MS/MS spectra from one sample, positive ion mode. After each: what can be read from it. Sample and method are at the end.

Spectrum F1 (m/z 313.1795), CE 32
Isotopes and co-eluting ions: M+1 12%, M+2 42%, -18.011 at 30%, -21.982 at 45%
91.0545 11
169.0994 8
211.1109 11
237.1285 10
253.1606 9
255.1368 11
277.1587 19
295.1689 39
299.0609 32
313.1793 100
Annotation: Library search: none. Formula: undetermined. Losses from the precursor: H2O to 295.1689, 2 H2O to 277.1587. Low-mass fragments fit 91.0545 C7H7+. Often a marker: 91.0545 (benzyl or tropylium); isomers are possible. Retention time: 9.5 min.

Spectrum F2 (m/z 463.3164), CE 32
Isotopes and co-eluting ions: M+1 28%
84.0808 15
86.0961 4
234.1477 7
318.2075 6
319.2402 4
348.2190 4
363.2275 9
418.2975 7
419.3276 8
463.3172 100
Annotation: Tentative composition C26H43N2O5+. Estimated probability 0.63. Retention time: 9.5 min.
Fragment ions: 84.0808: C5H10N+; 86.0961: C5H12N+; 318.2075: C19H28NO3+; 348.2190: C23H28N2O+•; 363.2275: C20H31N2O4+; 419.3276: C25H43N2O3+ (loss of CO2); 463.3172: C26H43N2O5+ precursor

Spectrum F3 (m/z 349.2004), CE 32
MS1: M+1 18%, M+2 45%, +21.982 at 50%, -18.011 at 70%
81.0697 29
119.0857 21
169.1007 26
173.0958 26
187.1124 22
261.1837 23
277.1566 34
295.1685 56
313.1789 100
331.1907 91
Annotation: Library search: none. Formula: undetermined. Losses from the precursor: H2O to 331.1907, 2 H2O to 313.1789, 3 H2O to 295.1685. Low-mass fragments fit 169.1007 C13H13+, 119.0857 C9H11+, 81.0697 C6H9+. Retention time: 9.5 min.

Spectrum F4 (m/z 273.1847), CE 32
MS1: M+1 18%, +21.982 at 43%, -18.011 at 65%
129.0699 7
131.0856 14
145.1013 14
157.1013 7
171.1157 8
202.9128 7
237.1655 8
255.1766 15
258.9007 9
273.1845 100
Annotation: Ion formula C18H25O2+; adduct and structure open. Estimated probability 1.00. Retention time: 9.4 min.
Fragment ions: 129.0699: C10H9+; 131.0856: C10H11+; 145.1013: C11H13+; 157.1013: C12H13+; 273.1845: C18H25O2+ precursor

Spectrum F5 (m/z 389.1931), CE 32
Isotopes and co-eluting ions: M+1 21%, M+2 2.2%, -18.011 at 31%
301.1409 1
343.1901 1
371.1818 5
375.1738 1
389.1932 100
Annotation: C20H30NaO6+; most likely C20H30O6 as [M+Na]+. No structure assigned. Retention time: 9.5 min.

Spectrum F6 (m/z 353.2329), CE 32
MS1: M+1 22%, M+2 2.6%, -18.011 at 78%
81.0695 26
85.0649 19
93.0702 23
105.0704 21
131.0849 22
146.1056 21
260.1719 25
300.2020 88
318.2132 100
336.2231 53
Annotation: Ion formula C20H33O5+; adduct and structure open. This scan alone may not settle the call. Much of the strong signal is not assigned to this ion. Retention time: 9.5 min.

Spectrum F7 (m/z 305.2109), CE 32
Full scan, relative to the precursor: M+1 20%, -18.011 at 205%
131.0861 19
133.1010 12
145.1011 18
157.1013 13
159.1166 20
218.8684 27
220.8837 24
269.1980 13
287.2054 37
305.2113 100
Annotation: Tentative composition C19H29O3+. Estimated probability 0.78. Retention time: 9.4 min.
Fragment ions: 131.0861: C10H11+; 133.1010: C10H13+; 145.1011: C11H13+; 157.1013: C12H13+; 159.1166: C12H15+; 305.2113: C19H29O3+ precursor

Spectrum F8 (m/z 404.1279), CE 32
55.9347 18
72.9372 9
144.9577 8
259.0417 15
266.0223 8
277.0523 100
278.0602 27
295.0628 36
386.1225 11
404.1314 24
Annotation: Probably not a sample metabolite as such: iron adduct ion, FeC12H32N2O7S+. Estimated probability 0.80. Retention time: 9.4 min.

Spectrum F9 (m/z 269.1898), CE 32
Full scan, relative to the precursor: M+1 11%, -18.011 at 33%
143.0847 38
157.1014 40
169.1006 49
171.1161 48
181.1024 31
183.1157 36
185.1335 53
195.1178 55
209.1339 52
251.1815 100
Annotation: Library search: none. Formula: undetermined. Low-mass fragments fit 157.1014 C12H13+. Retention time: 9.4 min.

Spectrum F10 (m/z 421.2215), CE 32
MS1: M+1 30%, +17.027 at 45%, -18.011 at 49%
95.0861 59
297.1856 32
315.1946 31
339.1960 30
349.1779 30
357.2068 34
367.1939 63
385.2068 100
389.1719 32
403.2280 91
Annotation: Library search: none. Formula: undetermined. Losses from the precursor: CH2O2 + H2O to 357.2068. Low-mass fragments fit 95.0861 C7H11+. Retention time: 9.5 min.

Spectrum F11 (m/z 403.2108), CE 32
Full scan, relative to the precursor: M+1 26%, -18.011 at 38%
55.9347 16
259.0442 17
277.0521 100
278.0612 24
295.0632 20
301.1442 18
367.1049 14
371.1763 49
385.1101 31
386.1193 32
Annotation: Ion formula C23H31O6+; adduct and structure open. This scan alone may not settle the call. Much of the strong signal is not assigned to this ion. Retention time: 9.5 min.

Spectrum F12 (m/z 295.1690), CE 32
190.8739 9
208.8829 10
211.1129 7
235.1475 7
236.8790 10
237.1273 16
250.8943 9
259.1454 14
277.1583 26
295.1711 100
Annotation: Tentative composition C20H23O2+. The spectrum may be mixed. Retention time: 9.4 min.

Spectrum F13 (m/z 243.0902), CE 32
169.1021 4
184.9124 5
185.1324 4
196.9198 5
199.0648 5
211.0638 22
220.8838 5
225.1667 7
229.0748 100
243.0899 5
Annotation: Reads as metal adduct ion. This scan alone may not settle the call. Estimated probability 0.87. The spectrum may be mixed. Retention time: 9.5 min.

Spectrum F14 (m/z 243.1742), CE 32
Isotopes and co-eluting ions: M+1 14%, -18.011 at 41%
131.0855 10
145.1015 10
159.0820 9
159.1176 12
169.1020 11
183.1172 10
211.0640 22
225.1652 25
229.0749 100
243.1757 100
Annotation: Ion formula C17H23O+; adduct and structure open. Possibly formed in the source. Retention time: 9.4 min.

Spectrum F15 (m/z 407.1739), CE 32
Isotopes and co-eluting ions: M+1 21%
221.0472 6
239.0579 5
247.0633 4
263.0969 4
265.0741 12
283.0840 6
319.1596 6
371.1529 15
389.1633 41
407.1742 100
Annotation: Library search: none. Formula: undetermined. Losses from the precursor: H2O to 389.1633, 2 H2O to 371.1529. Retention time: 9.4 min.

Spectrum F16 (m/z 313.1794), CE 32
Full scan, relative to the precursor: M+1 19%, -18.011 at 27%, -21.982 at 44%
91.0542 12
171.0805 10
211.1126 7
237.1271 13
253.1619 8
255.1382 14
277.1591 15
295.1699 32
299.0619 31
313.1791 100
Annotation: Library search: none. Formula: undetermined. Losses from the precursor: H2O to 295.1699, 2 H2O to 277.1591. Low-mass fragments fit 91.0542 C7H7+. Often a marker: 91.0542 (benzyl or tropylium); isomers are possible. Retention time: 9.4 min.

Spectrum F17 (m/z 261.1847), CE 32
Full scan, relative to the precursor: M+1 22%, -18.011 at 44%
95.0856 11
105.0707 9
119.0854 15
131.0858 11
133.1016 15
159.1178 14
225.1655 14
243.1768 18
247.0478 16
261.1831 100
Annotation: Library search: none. Formula: undetermined. Low-mass fragments fit 133.1016 C10H13+, 131.0858 C10H11+, 119.0854 C9H11+, 95.0856 C7H11+. Retention time: 9.5 min.

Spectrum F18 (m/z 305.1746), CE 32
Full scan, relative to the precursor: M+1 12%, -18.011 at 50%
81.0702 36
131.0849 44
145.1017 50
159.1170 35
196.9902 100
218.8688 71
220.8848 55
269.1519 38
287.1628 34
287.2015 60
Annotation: Ion formula C18H25O4+; adduct and structure open. Estimated probability 0.98. Retention time: 9.5 min.
Fragment ions: 81.0702: C6H9+; 131.0849: C10H11+; 145.1017: C11H13+; 159.1170: C12H15+

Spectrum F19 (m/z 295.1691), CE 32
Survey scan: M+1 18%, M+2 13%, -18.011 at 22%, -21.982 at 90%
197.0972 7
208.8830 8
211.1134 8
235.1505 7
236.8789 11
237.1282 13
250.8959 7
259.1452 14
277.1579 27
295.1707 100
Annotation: Tentative composition C20H23O2+. Retention time: 9.5 min.

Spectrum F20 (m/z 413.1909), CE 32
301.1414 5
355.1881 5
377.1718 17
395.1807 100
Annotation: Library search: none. Formula: undetermined. Losses from the precursor: H2O to 395.1807. The spectrum may be mixed. Retention time: 9.4 min.

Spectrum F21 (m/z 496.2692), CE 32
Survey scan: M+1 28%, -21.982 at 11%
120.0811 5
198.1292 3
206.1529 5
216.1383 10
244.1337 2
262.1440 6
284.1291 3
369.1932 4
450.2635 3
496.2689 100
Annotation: Tentative composition C29H38NO6+. Estimated probability 0.81. Retention time: 9.5 min.
Fragment ions: 120.0811: C8H10N+; 216.1383: C14H18NO+; 244.1337: C15H18NO2+; 262.1440: C15H20NO3+; 284.1291: C17H18NO3+; 369.1932: C22H27NO4+•; 450.2635: C28H36NO4+ (loss of CH2O2); 496.2689: C29H38NO6+ precursor

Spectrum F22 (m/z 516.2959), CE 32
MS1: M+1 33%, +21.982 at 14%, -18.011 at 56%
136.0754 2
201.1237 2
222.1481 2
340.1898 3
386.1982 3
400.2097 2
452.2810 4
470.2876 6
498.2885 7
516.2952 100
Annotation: C29H42NO7+; most likely C29H41NO7 as [M+H]+. No structure assigned. Retention time: 9.5 min.

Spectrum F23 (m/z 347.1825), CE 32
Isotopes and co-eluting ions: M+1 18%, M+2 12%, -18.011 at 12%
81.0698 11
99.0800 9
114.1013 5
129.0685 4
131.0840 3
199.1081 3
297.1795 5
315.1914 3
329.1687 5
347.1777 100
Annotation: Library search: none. Formula candidates: C15H27N2O7+, score 0.12. Low-mass fragments fit 81.0698 C6H9+. Retention time: 9.5 min.

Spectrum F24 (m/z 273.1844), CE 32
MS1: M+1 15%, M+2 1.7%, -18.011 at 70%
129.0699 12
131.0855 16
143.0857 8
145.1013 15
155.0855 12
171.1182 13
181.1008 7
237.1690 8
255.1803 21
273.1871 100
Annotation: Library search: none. Formula: undetermined. Low-mass fragments fit 155.0855 C12H11+, 145.1013 C11H13+, 143.0857 C11H11+, 131.0855 C10H11+, 129.0699 C10H9+. Retention time: 9.5 min.

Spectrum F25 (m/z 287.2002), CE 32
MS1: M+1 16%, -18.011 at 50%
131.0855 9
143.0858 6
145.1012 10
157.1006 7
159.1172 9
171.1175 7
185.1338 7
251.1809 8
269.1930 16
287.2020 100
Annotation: Ion formula C19H27O2+; adduct and structure open. Estimated probability 0.99. Retention time: 9.4 min.
Fragment ions: 131.0855: C10H11+; 143.0858: C11H11+; 145.1012: C11H13+; 157.1006: C12H13+; 159.1172: C12H15+; 171.1175: C13H15+; 287.2020: C19H27O2+ precursor

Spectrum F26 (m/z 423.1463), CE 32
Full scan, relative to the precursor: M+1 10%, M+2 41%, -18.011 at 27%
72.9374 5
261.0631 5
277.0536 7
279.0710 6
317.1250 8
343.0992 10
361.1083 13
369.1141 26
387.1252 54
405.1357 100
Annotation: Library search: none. Formula: undetermined. Losses from the precursor: H2O to 405.1357, 2 H2O to 387.1252, 3 H2O to 369.1141. Retention time: 9.5 min.

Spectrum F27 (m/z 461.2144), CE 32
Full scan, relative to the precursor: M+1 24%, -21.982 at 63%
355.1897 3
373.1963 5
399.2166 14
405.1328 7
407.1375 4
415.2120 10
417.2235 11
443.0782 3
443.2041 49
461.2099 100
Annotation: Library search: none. Formula: undetermined. Losses from the precursor: H2O to 443.2041. Retention time: 9.5 min.

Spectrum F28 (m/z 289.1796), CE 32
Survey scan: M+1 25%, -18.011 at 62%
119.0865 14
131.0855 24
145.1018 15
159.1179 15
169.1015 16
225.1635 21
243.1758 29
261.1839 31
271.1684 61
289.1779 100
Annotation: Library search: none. Formula: undetermined. Losses from the precursor: H2O to 271.1684, CO to 261.1839, CH2O2 + H2O to 225.1635. Low-mass fragments fit 169.1015 C13H13+, 145.1018 C11H13+, 131.0855 C10H11+. Retention time: 9.5 min.

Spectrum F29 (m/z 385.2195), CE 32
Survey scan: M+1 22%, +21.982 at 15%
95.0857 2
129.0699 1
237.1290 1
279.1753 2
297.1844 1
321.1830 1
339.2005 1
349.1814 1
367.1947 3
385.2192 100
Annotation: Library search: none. Formula: undetermined. Low-mass fragments fit 129.0699 C10H9+, 95.0857 C7H11+. Retention time: 9.5 min.

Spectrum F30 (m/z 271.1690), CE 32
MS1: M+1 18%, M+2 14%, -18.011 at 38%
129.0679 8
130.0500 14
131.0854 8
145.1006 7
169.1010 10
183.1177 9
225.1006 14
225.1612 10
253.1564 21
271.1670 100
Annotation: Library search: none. Formula: undetermined. Low-mass fragments fit 169.1010 C13H13+, 131.0854 C10H11+. Retention time: 9.5 min.

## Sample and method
Sample origin: Homo sapiens
MS platform: Thermo Q Exactive HF-X Orbitrap
Study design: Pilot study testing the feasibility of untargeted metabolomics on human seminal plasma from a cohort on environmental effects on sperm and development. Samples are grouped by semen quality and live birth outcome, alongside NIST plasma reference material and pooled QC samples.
This injection: clinical group: normal semen quality; birth outcome: Not-live birth; material: seminal plasma; seminal quality: NSQ
Title: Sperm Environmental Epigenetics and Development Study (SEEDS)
